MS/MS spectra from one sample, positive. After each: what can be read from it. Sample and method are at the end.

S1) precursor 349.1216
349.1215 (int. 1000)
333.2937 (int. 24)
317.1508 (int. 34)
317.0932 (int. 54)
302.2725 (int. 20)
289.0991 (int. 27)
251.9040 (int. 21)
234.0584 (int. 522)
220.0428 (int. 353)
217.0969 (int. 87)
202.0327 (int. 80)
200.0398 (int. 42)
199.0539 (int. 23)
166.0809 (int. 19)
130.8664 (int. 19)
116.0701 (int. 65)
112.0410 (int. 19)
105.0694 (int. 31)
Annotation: Tentative composition C17H21N2O4S+. (p = 0.81). Observed at 175 s.
Peaks:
m/z 105.0694 C8H9+
m/z 116.0701 C5H10NO2+
m/z 202.0327 C11H8NOS+
m/z 217.0969 C12H13N2O2+
m/z 220.0428 C11H10NO2S+
m/z 234.0584 C12H12NO2S+
m/z 289.0991 C15H17N2O2S+ loss of C2H4O2
m/z 317.1508 C17H21N2O4+ loss of S
m/z 349.1215 C17H21N2O4S+ precursor

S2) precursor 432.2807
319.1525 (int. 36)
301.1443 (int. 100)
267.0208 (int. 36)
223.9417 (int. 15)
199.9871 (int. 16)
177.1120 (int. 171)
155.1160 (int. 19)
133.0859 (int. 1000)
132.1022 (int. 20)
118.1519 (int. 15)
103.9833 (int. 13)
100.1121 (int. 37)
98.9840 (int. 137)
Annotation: [M+NH4]+ of C18H38O10, probably Nonaethylene glycol, OCCOCCOCCOCCOCCOCCOCCOCCOCCO. (p = 0.75). Observed at 231 s.
Candidates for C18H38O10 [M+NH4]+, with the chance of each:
Nonaethylene glycol, OCCOCCOCCOCCOCCOCCOCCOCCOCCO (0.75)
other (0.25)
Peaks:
m/z 133.0859 C6H13O3+ from *CCOCCOCCO
m/z 177.1120 C8H17O4+ from *CCOCCOCCOCCO

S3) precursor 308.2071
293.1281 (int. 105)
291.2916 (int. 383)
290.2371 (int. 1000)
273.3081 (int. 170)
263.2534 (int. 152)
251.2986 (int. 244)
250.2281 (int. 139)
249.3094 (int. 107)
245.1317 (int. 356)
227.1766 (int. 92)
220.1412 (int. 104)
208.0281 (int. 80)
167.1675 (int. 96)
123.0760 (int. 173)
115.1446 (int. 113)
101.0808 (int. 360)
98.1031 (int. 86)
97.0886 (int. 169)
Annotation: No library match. Formula: undetermined. Observed at 267 s.

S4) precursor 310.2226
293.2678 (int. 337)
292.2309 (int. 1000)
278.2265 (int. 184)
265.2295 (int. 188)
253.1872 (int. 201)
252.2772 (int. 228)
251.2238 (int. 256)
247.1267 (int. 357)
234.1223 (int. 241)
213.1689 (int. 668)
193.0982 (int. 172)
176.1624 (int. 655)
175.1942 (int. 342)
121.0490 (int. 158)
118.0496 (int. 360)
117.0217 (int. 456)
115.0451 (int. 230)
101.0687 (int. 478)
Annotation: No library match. Formula: undetermined. Observed at 278 s.

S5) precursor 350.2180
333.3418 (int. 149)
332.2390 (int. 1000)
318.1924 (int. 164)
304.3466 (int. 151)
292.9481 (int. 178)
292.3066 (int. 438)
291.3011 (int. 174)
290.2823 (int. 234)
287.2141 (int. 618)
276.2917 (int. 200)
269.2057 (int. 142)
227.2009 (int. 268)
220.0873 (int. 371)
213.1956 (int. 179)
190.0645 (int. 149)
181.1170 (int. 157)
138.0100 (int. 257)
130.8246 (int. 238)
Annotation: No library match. Formula: undetermined. Mass differences fit CH4O to 318.1924. Observed at 305 s.

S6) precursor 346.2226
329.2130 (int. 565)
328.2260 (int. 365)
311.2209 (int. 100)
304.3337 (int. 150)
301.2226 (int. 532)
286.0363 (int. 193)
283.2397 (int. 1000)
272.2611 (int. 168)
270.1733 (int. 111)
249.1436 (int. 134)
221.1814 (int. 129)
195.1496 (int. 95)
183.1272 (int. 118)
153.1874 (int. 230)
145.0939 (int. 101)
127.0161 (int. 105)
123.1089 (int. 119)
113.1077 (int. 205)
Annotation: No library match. Formula: undetermined. Fragments with one fitting formula: 113.1077 C6H13N2+. Observed at 314 s.

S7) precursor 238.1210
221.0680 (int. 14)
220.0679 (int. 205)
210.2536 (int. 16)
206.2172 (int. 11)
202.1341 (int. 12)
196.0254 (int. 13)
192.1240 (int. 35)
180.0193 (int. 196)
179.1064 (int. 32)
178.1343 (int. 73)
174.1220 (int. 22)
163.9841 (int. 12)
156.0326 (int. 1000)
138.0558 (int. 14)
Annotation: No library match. Candidate ion formulas, none certain: C9H21NO4P+ 0.14. Observed at 322 s.

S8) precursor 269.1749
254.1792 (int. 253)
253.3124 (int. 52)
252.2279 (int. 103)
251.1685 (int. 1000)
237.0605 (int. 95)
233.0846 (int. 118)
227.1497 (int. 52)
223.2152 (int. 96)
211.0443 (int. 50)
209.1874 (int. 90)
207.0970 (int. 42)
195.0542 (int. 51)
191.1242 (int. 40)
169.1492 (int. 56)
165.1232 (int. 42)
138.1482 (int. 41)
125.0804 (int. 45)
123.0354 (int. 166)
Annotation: Tentative composition C15H25O4+. A better scan would help confirm this. Much of the strong signal is not assigned to this ion. Observed at 361 s.

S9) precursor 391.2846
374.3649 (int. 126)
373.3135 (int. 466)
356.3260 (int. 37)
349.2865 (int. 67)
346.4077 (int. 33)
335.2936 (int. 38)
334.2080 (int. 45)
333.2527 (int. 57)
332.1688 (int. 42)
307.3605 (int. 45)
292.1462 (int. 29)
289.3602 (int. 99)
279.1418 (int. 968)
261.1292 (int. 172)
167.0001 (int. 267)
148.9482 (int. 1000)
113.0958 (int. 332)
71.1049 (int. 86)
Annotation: Tentative composition C24H39O4+. Much of the strong signal is not assigned to this ion. Observed at 403 s.

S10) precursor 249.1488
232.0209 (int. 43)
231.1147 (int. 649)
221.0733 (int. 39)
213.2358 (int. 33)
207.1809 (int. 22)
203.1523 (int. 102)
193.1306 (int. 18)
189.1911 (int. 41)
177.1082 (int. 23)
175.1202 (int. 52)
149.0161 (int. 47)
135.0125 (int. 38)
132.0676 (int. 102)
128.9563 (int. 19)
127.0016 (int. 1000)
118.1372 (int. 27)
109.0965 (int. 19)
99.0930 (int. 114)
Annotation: The ion is C15H21O3+. A better scan would help confirm this. Much of the strong signal is not assigned to this ion. Observed at 441 s.

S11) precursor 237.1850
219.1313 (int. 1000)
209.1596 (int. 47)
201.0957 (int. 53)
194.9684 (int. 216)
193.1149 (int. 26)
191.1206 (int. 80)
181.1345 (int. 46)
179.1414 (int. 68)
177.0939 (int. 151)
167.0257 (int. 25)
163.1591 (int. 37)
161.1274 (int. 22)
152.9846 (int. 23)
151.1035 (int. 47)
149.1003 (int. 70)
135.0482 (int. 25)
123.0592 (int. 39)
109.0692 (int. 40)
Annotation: Tentative composition C15H25O2+. A better scan would help confirm this. Much of the strong signal is not assigned to this ion. Observed at 450 s.

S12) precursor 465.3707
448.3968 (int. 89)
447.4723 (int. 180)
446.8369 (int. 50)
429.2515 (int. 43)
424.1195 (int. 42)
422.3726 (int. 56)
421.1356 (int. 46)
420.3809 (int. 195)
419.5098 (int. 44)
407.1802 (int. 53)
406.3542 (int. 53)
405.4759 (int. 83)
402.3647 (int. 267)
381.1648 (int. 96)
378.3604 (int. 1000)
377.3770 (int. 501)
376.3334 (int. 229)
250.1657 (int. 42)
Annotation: Tentative composition C30H50NaO2+. Much of the strong signal is not assigned to this ion. Observed at 488 s.

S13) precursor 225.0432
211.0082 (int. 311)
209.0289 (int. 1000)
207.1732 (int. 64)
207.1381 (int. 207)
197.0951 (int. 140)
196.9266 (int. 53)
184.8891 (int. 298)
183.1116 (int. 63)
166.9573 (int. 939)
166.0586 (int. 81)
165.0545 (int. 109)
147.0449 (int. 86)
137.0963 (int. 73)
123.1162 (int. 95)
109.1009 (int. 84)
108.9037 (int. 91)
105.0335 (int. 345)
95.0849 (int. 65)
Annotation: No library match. Formula: undetermined. Observed at 503 s.

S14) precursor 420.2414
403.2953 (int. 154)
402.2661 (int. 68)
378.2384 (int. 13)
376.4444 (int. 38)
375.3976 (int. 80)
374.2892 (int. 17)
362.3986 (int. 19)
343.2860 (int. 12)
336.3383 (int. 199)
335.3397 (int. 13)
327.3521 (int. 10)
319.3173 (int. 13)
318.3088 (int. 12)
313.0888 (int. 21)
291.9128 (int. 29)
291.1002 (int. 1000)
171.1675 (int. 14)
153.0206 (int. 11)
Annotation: The ion is C20H38NO6S+. A better scan would help confirm this. Much of the strong signal is not assigned to this ion. Observed at 547 s.

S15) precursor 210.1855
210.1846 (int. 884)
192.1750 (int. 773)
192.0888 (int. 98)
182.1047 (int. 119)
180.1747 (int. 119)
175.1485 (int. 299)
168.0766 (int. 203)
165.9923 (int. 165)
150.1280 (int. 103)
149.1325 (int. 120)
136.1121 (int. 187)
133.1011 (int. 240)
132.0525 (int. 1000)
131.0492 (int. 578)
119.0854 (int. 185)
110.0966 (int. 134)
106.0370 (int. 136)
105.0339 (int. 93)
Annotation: The ion is C13H24NO+. Observed at 571 s.

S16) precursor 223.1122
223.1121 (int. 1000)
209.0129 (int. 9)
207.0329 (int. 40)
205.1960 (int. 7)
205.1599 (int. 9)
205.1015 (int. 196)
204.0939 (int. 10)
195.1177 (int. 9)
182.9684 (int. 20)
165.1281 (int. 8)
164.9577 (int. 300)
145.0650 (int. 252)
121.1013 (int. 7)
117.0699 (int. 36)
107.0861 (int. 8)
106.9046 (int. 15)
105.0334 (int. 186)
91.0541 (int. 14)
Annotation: Ion C16H15O+, likely [M+H]+ of C16H14O; structure open. (p = 0.90). Observed at 584 s.
Candidates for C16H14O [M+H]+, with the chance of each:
Dypnone, CC(=CC(=O)c1ccccc1)c1ccccc1 (0.27)
2-methyl-1,3-diphenylprop-2-en-1-one, CC(=Cc1ccccc1)C(=O)c1ccccc1 (0.04)
other (0.69)
Peaks:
m/z 91.0541 C7H7+
m/z 105.0334 C7H5O+
m/z 117.0699 C9H9+
m/z 145.0650 C10H9O+ loss of C6H6
m/z 205.1015 C16H13+ loss of H2O
m/z 223.1121 C16H15O+ precursor

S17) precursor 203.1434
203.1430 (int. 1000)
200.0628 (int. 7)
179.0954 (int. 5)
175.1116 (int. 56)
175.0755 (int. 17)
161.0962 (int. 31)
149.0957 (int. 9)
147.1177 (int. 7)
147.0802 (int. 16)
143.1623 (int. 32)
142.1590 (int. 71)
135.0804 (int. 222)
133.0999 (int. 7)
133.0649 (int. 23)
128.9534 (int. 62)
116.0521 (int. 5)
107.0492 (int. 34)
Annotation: Tentative composition C14H19O+. (p = 0.85). Observed at 602 s.
Peaks:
m/z 107.0492 C7H7O+ loss of C7H12
m/z 133.0649 C9H9O+ loss of C5H10
m/z 135.0804 C9H11O+ loss of C5H8
m/z 147.0802 C10H11O+ loss of C4H8
m/z 161.0962 C11H13O+ loss of C3H6
m/z 175.1116 C12H15O+ loss of C2H4
m/z 203.1430 C14H19O+ precursor

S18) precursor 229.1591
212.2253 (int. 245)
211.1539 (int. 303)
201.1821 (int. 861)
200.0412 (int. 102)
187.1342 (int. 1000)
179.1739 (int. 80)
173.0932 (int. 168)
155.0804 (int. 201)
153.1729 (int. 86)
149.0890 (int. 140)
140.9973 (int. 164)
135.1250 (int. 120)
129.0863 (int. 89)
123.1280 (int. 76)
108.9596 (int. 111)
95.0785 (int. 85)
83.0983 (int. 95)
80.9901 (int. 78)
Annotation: The ion is C16H21O+. A better scan would help confirm this. Much of the strong signal is not assigned to this ion. Observed at 608 s.

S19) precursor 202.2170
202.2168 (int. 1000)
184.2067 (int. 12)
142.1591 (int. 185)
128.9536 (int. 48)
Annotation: Ion C12H28NO+, likely [M+H]+ of C12H27NO; structure open. (p = 0.86). Observed at 618 s.
Peaks:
m/z 142.1591 C9H20N+ loss of C3H8O
m/z 184.2067 C12H26N+ loss of H2O
m/z 202.2168 C12H28NO+ precursor

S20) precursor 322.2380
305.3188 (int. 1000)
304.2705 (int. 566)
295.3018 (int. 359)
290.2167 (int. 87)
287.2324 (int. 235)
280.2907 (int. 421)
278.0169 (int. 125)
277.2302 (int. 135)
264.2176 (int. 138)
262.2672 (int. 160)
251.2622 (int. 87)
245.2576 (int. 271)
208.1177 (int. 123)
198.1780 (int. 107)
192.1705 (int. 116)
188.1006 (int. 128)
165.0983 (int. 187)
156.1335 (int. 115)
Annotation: Tentative composition C19H32NO3+. A better scan would help confirm this. Much of the strong signal is not assigned to this ion. Observed at 742 s.

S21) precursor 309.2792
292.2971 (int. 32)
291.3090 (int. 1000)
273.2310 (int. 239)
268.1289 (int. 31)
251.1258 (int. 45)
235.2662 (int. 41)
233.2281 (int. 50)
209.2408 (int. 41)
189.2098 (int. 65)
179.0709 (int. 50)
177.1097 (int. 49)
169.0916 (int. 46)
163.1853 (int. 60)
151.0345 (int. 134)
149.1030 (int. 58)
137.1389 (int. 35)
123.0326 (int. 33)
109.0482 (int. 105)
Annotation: The ion is C20H37O2+. A better scan would help confirm this. Much of the strong signal is not assigned to this ion. Observed at 793 s.

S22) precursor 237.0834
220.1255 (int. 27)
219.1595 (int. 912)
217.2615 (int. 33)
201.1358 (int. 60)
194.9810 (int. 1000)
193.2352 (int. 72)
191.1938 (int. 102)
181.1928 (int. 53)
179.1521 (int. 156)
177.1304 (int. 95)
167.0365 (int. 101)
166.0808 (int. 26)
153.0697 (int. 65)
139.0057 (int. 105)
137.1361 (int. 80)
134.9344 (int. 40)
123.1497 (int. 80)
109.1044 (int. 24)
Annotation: Reads as calcium adduct ion (CaC8H21O3S+). A better scan would help confirm this. (p = 0.91). Observed at 812 s.

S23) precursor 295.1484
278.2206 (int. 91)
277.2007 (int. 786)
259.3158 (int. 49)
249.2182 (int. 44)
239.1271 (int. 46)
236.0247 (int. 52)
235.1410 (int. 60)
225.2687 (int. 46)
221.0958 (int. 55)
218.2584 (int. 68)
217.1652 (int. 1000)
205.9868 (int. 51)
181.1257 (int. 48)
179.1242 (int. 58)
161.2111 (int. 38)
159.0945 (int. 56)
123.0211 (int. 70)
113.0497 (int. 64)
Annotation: Tentative composition C23H19+. A better scan would help confirm this. Much of the strong signal is not assigned to this ion. Observed at 831 s.

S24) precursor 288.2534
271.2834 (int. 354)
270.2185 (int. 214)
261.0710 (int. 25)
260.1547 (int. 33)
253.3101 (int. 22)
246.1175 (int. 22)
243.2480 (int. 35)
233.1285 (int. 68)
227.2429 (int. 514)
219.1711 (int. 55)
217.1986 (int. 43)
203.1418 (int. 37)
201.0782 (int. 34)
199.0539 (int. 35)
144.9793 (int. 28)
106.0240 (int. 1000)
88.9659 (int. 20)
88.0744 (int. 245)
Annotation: Tentative composition C16H34NO3+. Much of the strong signal is not assigned to this ion. Observed at 840 s.

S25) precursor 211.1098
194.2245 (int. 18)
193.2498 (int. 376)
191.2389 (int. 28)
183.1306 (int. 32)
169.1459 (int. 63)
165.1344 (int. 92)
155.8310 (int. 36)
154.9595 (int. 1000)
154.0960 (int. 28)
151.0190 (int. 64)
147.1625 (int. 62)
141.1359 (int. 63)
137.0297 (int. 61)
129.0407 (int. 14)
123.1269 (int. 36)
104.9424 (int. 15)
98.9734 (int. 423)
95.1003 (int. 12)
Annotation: Tentative composition C8H20O4P+. A better scan would help confirm this. Much of the strong signal is not assigned to this ion. Observed at 861 s.

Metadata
Species: Homo sapiens
MS platform: LTQ Orbitrap Velos
Preparation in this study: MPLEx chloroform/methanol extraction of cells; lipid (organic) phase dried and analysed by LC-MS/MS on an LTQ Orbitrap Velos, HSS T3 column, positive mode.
This injection: method: lipidomics LC-MS/MS, positive mode, HSS T3, LTQ Orbitrap Velos; time: 12 h; material: primary lung fibroblasts; treatment: mock infection (no virus)
Data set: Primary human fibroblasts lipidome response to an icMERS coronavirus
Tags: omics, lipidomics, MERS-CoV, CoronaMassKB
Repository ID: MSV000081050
